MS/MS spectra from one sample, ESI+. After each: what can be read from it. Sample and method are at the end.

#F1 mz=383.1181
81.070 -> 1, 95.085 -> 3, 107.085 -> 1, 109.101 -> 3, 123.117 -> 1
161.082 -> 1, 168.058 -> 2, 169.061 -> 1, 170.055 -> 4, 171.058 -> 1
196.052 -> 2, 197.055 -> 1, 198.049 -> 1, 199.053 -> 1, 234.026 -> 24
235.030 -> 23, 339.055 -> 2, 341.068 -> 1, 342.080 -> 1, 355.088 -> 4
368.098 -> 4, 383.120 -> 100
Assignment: Mass differences fit C2H4 to 355.088. Low-mass fragments fit 123.117 C9H15+, 109.101 C8H13+, 95.085 C7H11+. RT = 6.4 min

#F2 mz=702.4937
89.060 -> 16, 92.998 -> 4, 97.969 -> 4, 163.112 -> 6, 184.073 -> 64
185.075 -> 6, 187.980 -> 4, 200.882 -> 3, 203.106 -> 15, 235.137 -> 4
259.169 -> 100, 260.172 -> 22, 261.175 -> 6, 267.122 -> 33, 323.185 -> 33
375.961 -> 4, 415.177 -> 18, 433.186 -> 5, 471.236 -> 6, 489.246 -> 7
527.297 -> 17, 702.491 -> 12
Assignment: Low-mass fragments fit 163.112 C11H15O+, 89.060 C4H9O2+. Possible markers: 89.060 (polyethylene glycol unit). RT = 6.5 min

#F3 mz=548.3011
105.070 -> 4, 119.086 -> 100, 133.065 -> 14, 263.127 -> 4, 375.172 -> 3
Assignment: Best ion formula, uncertain: C34H38N5O2+. This scan alone may not settle the call. RT = 6.5 min.
Peaks: 133.065: C9H9O+ | 119.086: C9H11+ | 105.070: C8H9+

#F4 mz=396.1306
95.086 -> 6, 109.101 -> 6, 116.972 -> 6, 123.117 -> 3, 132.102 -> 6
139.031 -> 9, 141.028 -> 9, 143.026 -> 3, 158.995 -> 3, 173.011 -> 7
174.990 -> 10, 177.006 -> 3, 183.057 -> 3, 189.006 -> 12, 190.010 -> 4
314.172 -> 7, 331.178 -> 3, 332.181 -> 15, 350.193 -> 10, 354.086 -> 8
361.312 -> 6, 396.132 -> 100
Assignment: Low-mass fragments fit 132.102 C6H14NO2+, 123.117 C9H15+, 109.101 C8H13+, 95.086 C7H11+. RT = 6.7 min

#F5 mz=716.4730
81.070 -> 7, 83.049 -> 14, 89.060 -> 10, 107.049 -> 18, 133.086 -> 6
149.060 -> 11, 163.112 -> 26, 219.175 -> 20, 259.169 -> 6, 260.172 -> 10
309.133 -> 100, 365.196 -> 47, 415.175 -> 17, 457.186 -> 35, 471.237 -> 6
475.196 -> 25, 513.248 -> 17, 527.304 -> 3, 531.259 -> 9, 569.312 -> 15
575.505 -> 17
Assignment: Ion C41H66NO9+, likely [M+NH4]+ of C41H62O9; structure open. RT = 6.7 min.
Structure candidates for C41H62O9 [M+NH4]+, most likely first: CC(=O)OCC(CO)(COC(=O)CCc1cc(C(C)(C)C)c(O)c(C(C)(C)C)c1)COC(=O)CCc1cc(C(C)(C)C)c(O)c(C(C)(C)C)c1 (in silico) 0.18 | something else 0.82
Peaks: 531.259: C29H39O9+ | 475.196: C25H31O9+ | 471.237: C27H35O7+ | 415.175: C23H27O7+ | 365.196: C20H29O6+ | 309.133: C16H21O6+ | 259.169: C17H23O2+ | 219.175: C15H23O+ | 163.112: C11H15O+ | 149.060: C9H9O2+ | 107.049: C7H7O+ | 83.049: C5H7O+ | 81.070: C6H9+

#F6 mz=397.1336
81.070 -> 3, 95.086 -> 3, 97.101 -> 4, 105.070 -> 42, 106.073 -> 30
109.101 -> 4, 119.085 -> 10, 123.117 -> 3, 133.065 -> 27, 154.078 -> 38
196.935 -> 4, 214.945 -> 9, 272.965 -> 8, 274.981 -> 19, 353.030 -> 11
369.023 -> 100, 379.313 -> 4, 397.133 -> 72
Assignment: Low-mass fragments fit 119.085 C9H11+, 105.070 C8H9+. RT = 6.9 min

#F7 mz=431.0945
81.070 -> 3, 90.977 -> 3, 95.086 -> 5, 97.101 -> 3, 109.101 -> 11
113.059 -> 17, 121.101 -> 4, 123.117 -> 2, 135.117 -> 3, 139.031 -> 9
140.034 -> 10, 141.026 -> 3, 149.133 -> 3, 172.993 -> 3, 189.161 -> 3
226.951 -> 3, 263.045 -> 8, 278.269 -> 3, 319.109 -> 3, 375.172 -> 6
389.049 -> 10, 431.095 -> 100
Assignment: Best ion formula, uncertain: C19H20NaO10+. This scan alone may not settle the call. RT = 7.0 min.
Peaks: 431.095: precursor | 389.049: C16H14NaO10+ | 172.993: C2H5O9+ | 149.133: C11H17+ | 135.117: C10H15+ | 123.117: C9H15+ | 121.101: C9H13+ | 113.059: C6H9O2+ | 109.101: C8H13+ | 97.101: C7H13+ | 95.086: C7H11+ | 81.070: C6H9+

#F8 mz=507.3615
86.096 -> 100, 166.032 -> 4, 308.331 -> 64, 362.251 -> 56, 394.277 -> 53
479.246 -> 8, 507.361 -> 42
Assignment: Low-mass fragments fit 86.096 C5H12N+. Possible markers: 86.096 (leucine or isoleucine immonium). Formula candidates: C29H51N2O3S+ (94% of fragment height). RT = 7.2 min

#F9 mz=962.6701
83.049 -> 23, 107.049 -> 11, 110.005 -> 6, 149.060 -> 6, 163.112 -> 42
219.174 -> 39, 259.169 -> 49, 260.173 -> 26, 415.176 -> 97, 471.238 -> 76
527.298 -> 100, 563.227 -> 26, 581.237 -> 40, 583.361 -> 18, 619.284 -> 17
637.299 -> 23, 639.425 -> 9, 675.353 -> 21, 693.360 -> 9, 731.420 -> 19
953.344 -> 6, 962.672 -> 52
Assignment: Low-mass fragments fit 163.112 C11H15O+, 107.049 C7H7O+, 83.049 C5H7O+. RT = 7.5 min

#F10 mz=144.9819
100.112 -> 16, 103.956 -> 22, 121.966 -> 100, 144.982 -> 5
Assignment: Likely iron adduct ion: FeC3H7NO2+. This scan alone may not settle the call. RT = 9.7 min

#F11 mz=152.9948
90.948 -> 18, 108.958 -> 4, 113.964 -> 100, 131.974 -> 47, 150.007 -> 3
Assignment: Reads as inorganic or metal-containing ion. RT = 10.0 min

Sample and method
Organism: Homo sapiens
MS platform: Q Exactive
Preparation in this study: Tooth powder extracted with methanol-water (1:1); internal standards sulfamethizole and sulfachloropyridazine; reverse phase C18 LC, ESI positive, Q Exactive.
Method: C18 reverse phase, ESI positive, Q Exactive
Clinical group: no disease reported
Extract: methanol-water (1:1)
Material: tooth powder
Project: phase2 1000 teeth
